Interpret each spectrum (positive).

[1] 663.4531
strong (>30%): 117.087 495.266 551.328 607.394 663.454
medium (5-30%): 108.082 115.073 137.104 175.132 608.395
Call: Ion formula C42H64O4P+; adduct and structure open. Eluted at 6.3 min.

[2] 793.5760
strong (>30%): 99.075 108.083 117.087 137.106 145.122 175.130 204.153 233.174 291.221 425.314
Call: Tentative composition C46H82O8P+. Another ion of the same compound would help confirm this. Much of the strong signal is not assigned to this ion. Eluted at 6.4 min.

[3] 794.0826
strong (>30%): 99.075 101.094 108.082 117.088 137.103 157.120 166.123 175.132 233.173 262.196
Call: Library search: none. Formula: undetermined. Small ions: 166.123 C10H16NO+, 108.082 C7H10N+. Eluted at 6.4 min.

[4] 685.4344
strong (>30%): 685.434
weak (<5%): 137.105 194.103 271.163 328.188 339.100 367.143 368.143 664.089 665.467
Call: Tentative composition C42H63NaO4P+. Another ion of the same compound would help confirm this. Eluted at 6.4 min.

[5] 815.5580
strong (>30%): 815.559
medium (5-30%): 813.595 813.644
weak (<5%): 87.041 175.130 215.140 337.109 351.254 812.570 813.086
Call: Tentative composition C46H81NaO8P+. Another ion of the same compound would help confirm this. Eluted at 6.4 min.

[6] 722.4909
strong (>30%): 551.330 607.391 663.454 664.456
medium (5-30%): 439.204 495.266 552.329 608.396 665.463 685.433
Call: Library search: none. Formula candidates: C37H73NO10P+ 0.09. Eluted at 6.4 min.

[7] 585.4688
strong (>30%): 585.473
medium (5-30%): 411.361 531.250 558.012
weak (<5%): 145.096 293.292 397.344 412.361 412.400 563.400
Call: Ion formula C32H66NaO7+; adduct and structure open. Another ion of the same compound would help confirm this. Eluted at 6.4 min.

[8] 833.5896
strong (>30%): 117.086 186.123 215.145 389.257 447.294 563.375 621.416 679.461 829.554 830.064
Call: Tentative composition C48H83NO8P+. The selected precursor is its M+1 isotope peak. Estimated probability 0.54. Eluted at 6.5 min.

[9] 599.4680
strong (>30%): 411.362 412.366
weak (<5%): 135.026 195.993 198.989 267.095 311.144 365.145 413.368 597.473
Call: Tentative composition C38H63O5+. This scan alone may not settle the call. Estimated probability 0.72. Eluted at 6.6 min.
Possible structures for C38H62O5 [M+H]+ (probability): CCC(CCC(C)C1CCC2C3C(=O)C=C4CC(OC(=O)CCCCCCCC(=O)O)CCC4(C)C3CCC12C)C(C)C (in silico) 0.10; other 0.90
Peak assignments: 411.362: C29H47O+ loss of C9H16O4

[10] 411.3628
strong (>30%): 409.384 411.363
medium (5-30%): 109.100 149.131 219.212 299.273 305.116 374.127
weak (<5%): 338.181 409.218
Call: Tentative composition C29H47O+. This scan alone may not settle the call. Eluted at 6.6 min.

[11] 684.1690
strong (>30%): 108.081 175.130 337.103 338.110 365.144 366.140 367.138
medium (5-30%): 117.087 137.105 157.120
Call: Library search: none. Formula: undetermined. Small ions: 108.081 C7H10N+. Eluted at 6.7 min.

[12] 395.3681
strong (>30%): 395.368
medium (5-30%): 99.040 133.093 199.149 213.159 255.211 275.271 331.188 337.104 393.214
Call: Tentative composition C29H47+. This scan alone may not settle the call. Eluted at 6.7 min.

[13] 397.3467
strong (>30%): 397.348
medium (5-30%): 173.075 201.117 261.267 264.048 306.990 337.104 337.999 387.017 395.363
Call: Tentative composition C28H45O+. This scan alone may not settle the call. Eluted at 6.8 min.

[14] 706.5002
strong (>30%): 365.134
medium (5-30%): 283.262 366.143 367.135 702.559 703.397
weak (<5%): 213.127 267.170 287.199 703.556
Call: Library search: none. Formula candidates: C37H73NO9P+ 0.27. Eluted at 6.8 min.

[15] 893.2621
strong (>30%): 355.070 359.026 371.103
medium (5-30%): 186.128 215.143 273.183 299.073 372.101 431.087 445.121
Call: Reads as siloxane background ion. This scan alone may not settle the call. Estimated probability 0.93. Eluted at 6.8 min.

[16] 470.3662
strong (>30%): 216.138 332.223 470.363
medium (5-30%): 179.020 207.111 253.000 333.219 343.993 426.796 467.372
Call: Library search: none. Formula candidates: C27H52NO3S+ 0.18. Eluted at 6.9 min.

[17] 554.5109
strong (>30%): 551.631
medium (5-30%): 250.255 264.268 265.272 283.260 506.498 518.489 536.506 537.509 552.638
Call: Ion formula C34H68NO4+; adduct and structure open. This scan alone may not settle the call. Much of the strong signal is not assigned to this ion. Eluted at 6.9 min.

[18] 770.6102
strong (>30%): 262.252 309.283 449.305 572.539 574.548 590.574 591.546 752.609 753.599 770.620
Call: Tentative composition C44H84NO9+. Eluted at 7.0 min.

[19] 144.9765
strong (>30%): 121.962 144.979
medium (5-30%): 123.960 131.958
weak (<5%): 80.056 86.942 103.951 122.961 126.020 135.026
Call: Reads as inorganic or metal-containing ion. Estimated probability 0.80. Eluted at 7.1 min.

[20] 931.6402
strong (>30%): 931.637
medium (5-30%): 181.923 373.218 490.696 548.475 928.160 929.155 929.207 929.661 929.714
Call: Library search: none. Formula: undetermined. Eluted at 7.1 min.

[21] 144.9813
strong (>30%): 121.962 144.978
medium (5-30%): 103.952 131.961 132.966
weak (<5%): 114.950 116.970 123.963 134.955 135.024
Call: Reads as inorganic or metal-containing ion. Estimated probability 0.80. Eluted at 7.2 min.

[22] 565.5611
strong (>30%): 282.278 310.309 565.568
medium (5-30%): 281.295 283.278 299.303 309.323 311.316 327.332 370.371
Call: [M+H]+ of C36H72N2O2; probably N-[2-(hexadecanoylamino)ethyl]octadecanamide, CCCCCCCCCCCCCCCCCC(=O)NCCNC(=O)CCCCCCCCCCCCCCC or a near isomer. Estimated probability 0.71. Eluted at 7.3 min.
Possible structures for C36H72N2O2 [M+H]+ (probability): N-[2-(hexadecanoylamino)ethyl]octadecanamide, CCCCCCCCCCCCCCCCCC(=O)NCCNC(=O)CCCCCCCCCCCCCCC 0.71; other 0.29
Peak assignments: 281.295: C18H37N2+; 282.278: C18H36NO+; 299.303: C18H39N2O+; 309.323: C20H41N2+; 310.309: C20H40NO+; 565.568: C36H73N2O2+ (precursor)

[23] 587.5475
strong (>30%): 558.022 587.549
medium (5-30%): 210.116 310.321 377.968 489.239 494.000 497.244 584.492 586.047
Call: Ion formula C36H72N2NaO2+; adduct and structure open. Another ion of the same compound would help confirm this. Eluted at 7.4 min.

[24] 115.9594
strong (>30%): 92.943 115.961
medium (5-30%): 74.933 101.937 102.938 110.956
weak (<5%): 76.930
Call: Reads as inorganic or metal-containing ion. Estimated probability 0.80. Eluted at 7.4 min.

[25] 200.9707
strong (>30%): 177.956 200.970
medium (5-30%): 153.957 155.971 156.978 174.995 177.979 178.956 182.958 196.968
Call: Reads as inorganic or metal-containing ion. This scan alone may not settle the call. Estimated probability 0.78. Eluted at 7.5 min.

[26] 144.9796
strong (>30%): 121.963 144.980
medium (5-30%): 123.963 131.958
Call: Reads as inorganic or metal-containing ion. This scan alone may not settle the call. Estimated probability 0.68. Eluted at 7.5 min.

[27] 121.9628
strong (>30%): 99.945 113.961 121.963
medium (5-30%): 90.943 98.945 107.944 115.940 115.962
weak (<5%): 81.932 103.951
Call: Reads as inorganic or metal-containing ion. Estimated probability 0.80. Eluted at 7.5 min.

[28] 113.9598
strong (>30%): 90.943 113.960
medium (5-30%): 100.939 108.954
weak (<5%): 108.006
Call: Reads as inorganic or metal-containing ion. Estimated probability 0.80. Eluted at 7.5 min.

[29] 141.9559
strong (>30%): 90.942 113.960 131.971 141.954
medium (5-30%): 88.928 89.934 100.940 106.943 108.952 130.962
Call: Reads as inorganic or metal-containing ion. Estimated probability 0.80. Eluted at 7.5 min.

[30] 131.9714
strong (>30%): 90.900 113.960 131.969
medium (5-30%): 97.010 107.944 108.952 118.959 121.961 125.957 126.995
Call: Reads as inorganic or metal-containing ion. This scan alone may not settle the call. Estimated probability 0.74. Eluted at 7.6 min.

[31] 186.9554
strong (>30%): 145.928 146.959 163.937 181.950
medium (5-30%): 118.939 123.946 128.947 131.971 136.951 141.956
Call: Reads as inorganic or metal-containing ion. Estimated probability 0.80. Eluted at 7.6 min.

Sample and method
Sample origin: Homo sapiens
MS platform: maXis
Clinical group: healthy
Material: skin
Study: DrugMetabolism
Keywords: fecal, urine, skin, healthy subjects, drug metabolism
